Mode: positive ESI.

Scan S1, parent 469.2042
79.0567	21
81.0655	34
91.0541	30 = C7H7+
115.0541	43 = C9H7+
119.0877	35
137.9795	21
145.1016	53 = C11H13+
147.1169	226 = C11H15+
148.1262	44
218.1652	26 = C15H22O+•
255.0696	24 = C8H15O9+
273.0806	24 = C8H17O10+
289.1440	33
347.1779	22
349.1656	48 = C19H25O6+
366.2002	30
407.1986	30
409.1896	89
410.1867	22
467.1493	20
467.2256	177
469.2054	999 = precursor
Best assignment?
Ion formula probably C21H34NaO10+. A better scan would help confirm this. Confidence 0.82. RT = 4.8 min

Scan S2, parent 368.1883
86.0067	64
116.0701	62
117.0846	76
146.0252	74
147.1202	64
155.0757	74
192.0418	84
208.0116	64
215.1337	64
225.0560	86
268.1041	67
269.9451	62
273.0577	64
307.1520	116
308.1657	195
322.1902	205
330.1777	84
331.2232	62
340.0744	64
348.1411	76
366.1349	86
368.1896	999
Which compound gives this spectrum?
Ion formula probably C19H30NO4S+. A better scan would help confirm this. RT = 4.4 min

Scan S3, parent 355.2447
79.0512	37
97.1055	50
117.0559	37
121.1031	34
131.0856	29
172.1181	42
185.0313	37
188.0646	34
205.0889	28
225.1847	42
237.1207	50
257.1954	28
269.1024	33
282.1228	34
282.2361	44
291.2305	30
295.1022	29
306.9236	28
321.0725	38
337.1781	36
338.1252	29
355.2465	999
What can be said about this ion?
Ion formula probably C18H36NaO5+. Another ion of the same compound would help confirm this. RT = 4.7 min

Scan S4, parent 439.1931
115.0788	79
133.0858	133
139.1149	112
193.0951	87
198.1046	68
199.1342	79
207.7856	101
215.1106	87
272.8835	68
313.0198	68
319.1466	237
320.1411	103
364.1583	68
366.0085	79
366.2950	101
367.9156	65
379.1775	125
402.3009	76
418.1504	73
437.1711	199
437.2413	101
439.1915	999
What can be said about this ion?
Ion formula probably C20H32NaO9+. A better scan would help confirm this. RT = 4.3 min

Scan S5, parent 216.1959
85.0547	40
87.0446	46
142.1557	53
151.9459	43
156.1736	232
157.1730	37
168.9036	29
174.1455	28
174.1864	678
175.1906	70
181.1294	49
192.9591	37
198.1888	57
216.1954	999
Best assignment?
Ion formula C12H26NO2+; adduct and structure open. A better scan would help confirm this. RT = 4.5 min

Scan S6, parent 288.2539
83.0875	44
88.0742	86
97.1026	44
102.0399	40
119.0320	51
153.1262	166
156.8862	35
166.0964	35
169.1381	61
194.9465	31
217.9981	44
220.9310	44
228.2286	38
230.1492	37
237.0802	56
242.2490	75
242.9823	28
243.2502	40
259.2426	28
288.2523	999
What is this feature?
Ion formula C16H34NO3+; adduct and structure open. RT = 4.7 min

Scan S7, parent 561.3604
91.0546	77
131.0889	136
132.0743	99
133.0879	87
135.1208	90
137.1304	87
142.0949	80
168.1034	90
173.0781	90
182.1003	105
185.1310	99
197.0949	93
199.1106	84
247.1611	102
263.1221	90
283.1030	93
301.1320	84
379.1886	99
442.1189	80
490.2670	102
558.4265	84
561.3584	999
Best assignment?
Ion formula probably C27H54NaO10+. Another ion of the same compound would help confirm this. RT = 4.8 min

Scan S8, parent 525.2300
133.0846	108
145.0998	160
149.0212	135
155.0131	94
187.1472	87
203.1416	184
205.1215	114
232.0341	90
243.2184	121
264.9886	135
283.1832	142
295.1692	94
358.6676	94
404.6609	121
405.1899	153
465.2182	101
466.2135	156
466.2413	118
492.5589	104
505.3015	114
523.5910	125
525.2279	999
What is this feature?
Ion formula probably C24H38NaO11+. A better scan would help confirm this. RT = 4.8 min

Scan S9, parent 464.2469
105.0680	78
117.0703	75 = C9H9+
119.0862	142 = C9H11+
144.0216	87
147.1164	999 = C11H15+
148.1186	131
187.1439	67
205.1617	98
206.1551	89
265.1821	202 = C19H23N+•
287.1636	171 = C18H23O3+
325.2025	151
343.1309	71
347.1790	155
373.9130	87
385.2310	84
387.1952	249
388.1990	84
407.1670	67
407.2107	124
409.1482	124
462.2848	80
What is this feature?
Ion formula probably C21H38NO10+. A better scan would help confirm this. Confidence 0.81. RT = 4.9 min

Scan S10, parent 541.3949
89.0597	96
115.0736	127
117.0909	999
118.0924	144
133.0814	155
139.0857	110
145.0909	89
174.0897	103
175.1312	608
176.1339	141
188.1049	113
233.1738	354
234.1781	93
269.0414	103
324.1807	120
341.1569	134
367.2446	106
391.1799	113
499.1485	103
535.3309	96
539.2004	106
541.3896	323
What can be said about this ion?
Ion formula C27H57O10+; adduct and structure open. A better scan would help confirm this. RT = 4.7 min

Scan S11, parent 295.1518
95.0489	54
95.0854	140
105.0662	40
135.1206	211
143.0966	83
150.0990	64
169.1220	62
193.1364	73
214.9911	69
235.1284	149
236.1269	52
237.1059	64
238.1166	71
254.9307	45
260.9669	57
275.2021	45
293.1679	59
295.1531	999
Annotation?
Ion formula probably C14H24NaO5+. A better scan would help confirm this. RT = 4.3 min

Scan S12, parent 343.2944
104.9551	61
123.1161	41 = C9H15+
129.0703	44 = C10H9+
148.1150	40
167.0537	40
183.1734	39
184.1905	47
205.1630	61
238.1595	39
240.2311	999 = C15H30NO+
241.1990	47
241.2355	203
242.2375	63
246.8718	43
249.1787	36
298.8111	37
307.0455	36
319.1476	43
325.2544	64
326.3117	47
341.2729	87
343.2909	113 = precursor
Annotation?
Ion formula probably C19H39N2O3+. Likely class: Carboxylic acids and derivatives. Confidence 0.90. RT = 4.7 min

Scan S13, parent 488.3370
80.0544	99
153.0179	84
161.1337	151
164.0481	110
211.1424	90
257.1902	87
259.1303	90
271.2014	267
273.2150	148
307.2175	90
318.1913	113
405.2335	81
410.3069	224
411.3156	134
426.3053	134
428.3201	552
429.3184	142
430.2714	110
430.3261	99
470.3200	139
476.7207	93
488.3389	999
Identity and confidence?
Ion formula probably C29H46NO5+. RT = 4.4 min

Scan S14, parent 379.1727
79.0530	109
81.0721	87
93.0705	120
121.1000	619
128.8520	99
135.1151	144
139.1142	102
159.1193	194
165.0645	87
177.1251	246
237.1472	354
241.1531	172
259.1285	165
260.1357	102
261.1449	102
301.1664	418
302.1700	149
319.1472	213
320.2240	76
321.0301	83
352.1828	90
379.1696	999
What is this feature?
Fragments with one fitting formula: 93.0705 C7H9+. RT = 4.6 min

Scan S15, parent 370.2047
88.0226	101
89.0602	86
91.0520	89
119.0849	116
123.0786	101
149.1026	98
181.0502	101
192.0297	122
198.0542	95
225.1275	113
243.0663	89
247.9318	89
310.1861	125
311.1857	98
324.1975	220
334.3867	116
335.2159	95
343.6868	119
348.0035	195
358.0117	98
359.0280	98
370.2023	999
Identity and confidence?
Ion formula probably C19H32NO4S+. RT = 4.7 min

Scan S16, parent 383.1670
87.0434	87 = C4H7O2+
93.0726	74
97.0709	45
119.0861	60 = C9H11+
121.1005	324 = C9H13+
135.0781	95 = C7H12NaO+
160.1261	48
161.0966	64 = C11H13O+
161.1348	82
173.0966	49 = C12H13O+
227.1440	79 = C16H19O+
239.1422	58
261.1469	71
263.1234	61 = C13H20NaO4+
321.1666	182 = C16H26NaO5+
323.1447	151 = C15H24NaO6+
324.1438	59
349.2123	49
367.2219	118
367.2551	70
381.1883	482
383.1676	999 = precursor
What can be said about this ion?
Ion formula probably C17H28NaO8+. A better scan would help confirm this. Confidence 0.81. RT = 4.6 min

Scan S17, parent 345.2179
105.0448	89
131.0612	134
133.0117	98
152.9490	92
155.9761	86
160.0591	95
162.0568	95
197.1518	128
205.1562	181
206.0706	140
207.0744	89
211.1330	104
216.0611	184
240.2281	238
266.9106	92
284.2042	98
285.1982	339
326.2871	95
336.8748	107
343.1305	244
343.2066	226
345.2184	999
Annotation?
Ion formula probably C20H29N2O3+. A better scan would help confirm this. RT = 4.8 min

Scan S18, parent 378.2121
79.0535	96 = C6H7+
81.0717	88
84.0785	99
93.0697	230 = C7H9+
94.0741	128
121.1003	999 = C9H13+
122.1038	134
123.0810	99 = C8H11O+
133.1019	160 = C10H13+
159.1163	128 = C12H15+
178.1281	110
179.1366	80
205.0759	91
223.1741	155
237.1451	168
238.1572	144 = C14H22O3+•
301.1619	374
302.1635	134
319.1481	166
336.9857	88
346.9655	83
362.2537	128
Identity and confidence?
Ion formula probably C17H32NO8+. Confidence 0.83. RT = 4.6 min.
Chance of each structure for C17H28O8 [M+NH4]+: 0.16 C=CC(C)(CCC=C(C)C(=O)OC)OC1OC(CO)C(O)C(O)C1O; 0.05 methyl 4,6,8-triacetyloxy-2,2-dimethyloctanoate, COC(=O)C(C)(C)CC(CC(CCOC(C)=O)OC(C)=O)OC(C)=O; 0.79 something else

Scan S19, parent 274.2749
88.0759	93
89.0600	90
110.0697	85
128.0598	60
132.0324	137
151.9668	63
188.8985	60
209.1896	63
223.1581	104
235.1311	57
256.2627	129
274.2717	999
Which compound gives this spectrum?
Ion formula probably C16H36NO2+. RT = 4.8 min

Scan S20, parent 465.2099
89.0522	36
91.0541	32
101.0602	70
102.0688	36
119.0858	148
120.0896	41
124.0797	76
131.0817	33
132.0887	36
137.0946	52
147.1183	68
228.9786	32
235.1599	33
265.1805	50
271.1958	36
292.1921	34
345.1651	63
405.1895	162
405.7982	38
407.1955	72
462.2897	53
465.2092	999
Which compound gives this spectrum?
Ion formula probably C22H34NaO9+. A better scan would help confirm this. RT = 4.8 min

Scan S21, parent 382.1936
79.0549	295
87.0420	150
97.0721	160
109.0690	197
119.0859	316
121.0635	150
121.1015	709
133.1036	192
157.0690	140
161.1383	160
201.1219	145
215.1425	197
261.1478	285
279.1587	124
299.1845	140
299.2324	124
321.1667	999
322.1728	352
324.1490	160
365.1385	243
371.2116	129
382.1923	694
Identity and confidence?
Fragments with one fitting formula: 121.1015 C9H13+, 119.0859 C9H11+, 79.0549 C6H7+. RT = 4.6 min

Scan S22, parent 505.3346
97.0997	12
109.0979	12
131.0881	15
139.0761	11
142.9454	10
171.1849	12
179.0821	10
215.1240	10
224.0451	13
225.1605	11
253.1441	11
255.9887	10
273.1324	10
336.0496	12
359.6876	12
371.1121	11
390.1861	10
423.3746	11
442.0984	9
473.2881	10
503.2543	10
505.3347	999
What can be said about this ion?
Ion formula probably C26H49O9+. A better scan would help confirm this. RT = 4.4 min

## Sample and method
Sample origin: Homo sapiens
MS platform: maXis
Study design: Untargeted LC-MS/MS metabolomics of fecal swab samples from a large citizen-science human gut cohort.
Clinical group: unhealthy (not otherwise specified)
Extract: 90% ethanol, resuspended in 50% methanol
Material: feces
Title: AmericanGut3K dataset
Repository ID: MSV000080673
